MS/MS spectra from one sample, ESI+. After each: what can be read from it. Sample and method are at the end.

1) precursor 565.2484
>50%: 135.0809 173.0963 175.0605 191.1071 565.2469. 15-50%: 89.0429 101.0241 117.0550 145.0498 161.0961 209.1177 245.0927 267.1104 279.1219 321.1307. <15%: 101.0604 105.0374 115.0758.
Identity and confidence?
Small ions: 135.0809 C9H11O+, 117.0550 C5H9O3+, 115.0758 C6H11O2+, 101.0604 C5H9O2+, 101.0241 C4H5O3+. Formula: undetermined. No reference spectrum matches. Observed at 318 s.

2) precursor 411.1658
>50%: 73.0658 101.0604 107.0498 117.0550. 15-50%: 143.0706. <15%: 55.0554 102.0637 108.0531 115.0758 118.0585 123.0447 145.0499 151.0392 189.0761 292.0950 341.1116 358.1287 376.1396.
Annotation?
Small ions: 117.0550 C5H9O3+, 115.0758 C6H11O2+, 107.0498 C7H7O+, 101.0604 C5H9O2+. Ranked ion formulas (unconfirmed): C21H23N4O5+ (72% of fragment height). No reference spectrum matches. Observed at 320 s.

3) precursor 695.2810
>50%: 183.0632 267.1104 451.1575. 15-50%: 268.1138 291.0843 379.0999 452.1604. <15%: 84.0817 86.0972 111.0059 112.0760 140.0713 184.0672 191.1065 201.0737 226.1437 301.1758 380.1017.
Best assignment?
Small ions: 140.0713 C7H10NO2+, 86.0972 C5H12N+, 84.0817 C5H10N+. Formula: undetermined. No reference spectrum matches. Observed at 319 s.

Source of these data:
Organism or sample type: Fusarium fujikuroi
Mass spectrometer: Q Exactive
Medium: high-nitrogen ICI medium (60 mM NH4NO3)
Treatment: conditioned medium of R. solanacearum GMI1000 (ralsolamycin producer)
Material: culture extract
Study: Fusarium
